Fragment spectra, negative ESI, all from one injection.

{"id": "S1", "precursorMz": 808.6276, "z": "1-", "ions": [[305.250, 100, "C20H33O2-"], [383.927, 6], [520.382, 12], [808.635, 8]]}
Call: Likely the lipid PE O-42:4 (C47H88NO7P, [M-H]-). Confidence 0.82.

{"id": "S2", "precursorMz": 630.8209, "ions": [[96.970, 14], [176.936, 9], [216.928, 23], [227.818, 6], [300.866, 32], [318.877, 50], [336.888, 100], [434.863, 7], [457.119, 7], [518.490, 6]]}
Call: Reads as inorganic or metal-containing ion. Confidence 0.80.

{"id": "S3", "precursorMz": 824.6220, "z": "1-", "ions": [[73.882, 5], [75.948, 5], [143.160, 6], [147.006, 6, "CH8O6P-"], [305.249, 100, "C20H33O2-"], [339.327, 32, "C22H43O2-"], [587.142, 7], [590.736, 7]]}
Call: Likely the lipid PE 42:3 (C47H88NO8P, [M-H]-). Confidence 0.81.

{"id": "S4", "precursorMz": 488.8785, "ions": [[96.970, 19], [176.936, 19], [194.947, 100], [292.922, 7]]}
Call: Reads as inorganic or metal-containing ion. Confidence 0.80.

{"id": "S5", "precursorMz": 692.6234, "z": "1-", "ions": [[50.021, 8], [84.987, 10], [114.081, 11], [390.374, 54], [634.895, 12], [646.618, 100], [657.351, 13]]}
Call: Tentative composition C43H82NO5-. A better scan would help confirm this.

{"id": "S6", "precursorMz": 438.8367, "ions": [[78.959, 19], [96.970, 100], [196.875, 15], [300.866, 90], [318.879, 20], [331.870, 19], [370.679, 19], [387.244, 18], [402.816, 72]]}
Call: Reads as inorganic or metal-containing ion. Confidence 0.80.

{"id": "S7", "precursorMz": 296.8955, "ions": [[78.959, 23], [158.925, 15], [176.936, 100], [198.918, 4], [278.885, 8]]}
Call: Reads as inorganic or metal-containing ion. Confidence 0.80.

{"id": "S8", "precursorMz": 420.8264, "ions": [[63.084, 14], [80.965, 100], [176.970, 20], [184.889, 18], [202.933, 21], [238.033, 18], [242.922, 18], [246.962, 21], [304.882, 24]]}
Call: Reads as inorganic or metal-containing ion. Confidence 0.65.

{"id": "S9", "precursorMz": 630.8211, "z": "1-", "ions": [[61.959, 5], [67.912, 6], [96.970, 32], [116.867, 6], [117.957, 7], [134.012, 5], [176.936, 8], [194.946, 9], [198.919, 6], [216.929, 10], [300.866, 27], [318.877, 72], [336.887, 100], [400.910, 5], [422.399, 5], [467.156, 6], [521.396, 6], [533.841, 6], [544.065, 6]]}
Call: Reads as inorganic or metal-containing ion. Confidence 0.80.

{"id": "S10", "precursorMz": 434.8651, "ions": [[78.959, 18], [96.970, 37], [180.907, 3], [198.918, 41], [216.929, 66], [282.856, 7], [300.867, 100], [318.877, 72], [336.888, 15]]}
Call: Reads as inorganic or metal-containing ion. Confidence 0.80.

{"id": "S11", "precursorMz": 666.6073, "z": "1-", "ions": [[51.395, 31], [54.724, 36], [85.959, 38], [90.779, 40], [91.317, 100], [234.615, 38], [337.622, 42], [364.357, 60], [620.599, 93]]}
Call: The ion is C41H80NO5-. Some main peaks are unassigned, so the spectrum may be mixed.

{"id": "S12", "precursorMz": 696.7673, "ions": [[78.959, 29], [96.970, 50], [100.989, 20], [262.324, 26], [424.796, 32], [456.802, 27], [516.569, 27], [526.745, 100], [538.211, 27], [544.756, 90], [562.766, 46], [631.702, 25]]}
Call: Reads as inorganic or metal-containing ion. Confidence 0.80.

{"id": "S13", "precursorMz": 850.6387, "z": "1-", "ions": [[65.972, 5], [303.233, 100, "C20H31O2-"], [367.359, 69, "C24H47O2-"], [472.088, 6], [536.981, 5], [622.909, 6], [736.843, 6], [801.245, 7], [850.634, 10, "precursor"]]}
Call: C49H89NO8P-; most likely C49H90NO8P as [M-H]-. No structure assigned. Confidence 0.74.

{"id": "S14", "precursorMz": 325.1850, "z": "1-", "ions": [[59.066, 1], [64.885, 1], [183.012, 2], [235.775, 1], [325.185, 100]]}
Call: Tentative composition C18H29O3S-.

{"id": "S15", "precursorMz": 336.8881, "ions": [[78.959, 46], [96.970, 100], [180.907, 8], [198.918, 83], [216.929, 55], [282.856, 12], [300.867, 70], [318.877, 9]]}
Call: Reads as inorganic or metal-containing ion. Confidence 0.80.

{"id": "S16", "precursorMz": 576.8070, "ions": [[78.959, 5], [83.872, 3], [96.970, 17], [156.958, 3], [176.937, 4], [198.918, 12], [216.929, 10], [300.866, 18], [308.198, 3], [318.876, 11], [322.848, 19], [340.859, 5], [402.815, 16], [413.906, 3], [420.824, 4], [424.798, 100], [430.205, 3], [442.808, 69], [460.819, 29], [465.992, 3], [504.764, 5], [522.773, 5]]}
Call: Reads as inorganic or metal-containing ion. Confidence 0.80.

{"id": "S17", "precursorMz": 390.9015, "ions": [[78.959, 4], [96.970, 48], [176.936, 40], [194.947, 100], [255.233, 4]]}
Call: Reads as inorganic or metal-containing ion. Confidence 0.80.

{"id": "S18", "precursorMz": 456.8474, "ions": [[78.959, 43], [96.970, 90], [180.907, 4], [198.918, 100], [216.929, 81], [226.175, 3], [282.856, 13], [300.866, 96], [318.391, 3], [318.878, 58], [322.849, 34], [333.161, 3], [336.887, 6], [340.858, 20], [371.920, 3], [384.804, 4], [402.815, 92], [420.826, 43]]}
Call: Reads as inorganic or metal-containing ion. Confidence 0.80.

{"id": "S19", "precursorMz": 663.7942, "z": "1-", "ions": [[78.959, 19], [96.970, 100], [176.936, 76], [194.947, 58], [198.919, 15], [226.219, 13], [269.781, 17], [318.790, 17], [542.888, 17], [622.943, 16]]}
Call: Reads as inorganic or metal-containing ion. Confidence 0.80.

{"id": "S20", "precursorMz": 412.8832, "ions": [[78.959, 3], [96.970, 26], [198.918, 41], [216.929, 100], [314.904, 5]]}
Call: Reads as inorganic or metal-containing ion. Confidence 0.80.

{"id": "S21", "precursorMz": 800.6225, "z": "1-", "ions": [[80.006, 4], [96.970, 4], [194.947, 8], [239.758, 5], [247.242, 4], [281.249, 100, "C18H33O2-"], [295.209, 4], [339.325, 38], [370.104, 4], [375.308, 5], [757.586, 5]]}
Call: C45H87NO8P-; most likely C45H88NO8P as [M-H]-. No structure assigned. Confidence 0.81.

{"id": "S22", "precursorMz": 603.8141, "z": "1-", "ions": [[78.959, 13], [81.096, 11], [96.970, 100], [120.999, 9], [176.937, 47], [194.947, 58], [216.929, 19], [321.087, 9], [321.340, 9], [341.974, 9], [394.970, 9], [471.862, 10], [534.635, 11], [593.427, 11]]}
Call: Reads as inorganic or metal-containing ion. Confidence 0.80.

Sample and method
Organism: Homo sapiens
MS platform: Thermo Q Exactive Orbitrap
Study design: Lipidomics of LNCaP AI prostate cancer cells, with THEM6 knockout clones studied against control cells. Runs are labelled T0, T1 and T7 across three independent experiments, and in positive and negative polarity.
Sample: strain: LNCaP AI; material: LNCaP AI cells; method: negative polarity, reversed-phase C18; extract: butanol-methanol (1:1); chromatography: Reversed phase; Acquity CSH C18 (100 x 2.1mm, 1.7um)
Title: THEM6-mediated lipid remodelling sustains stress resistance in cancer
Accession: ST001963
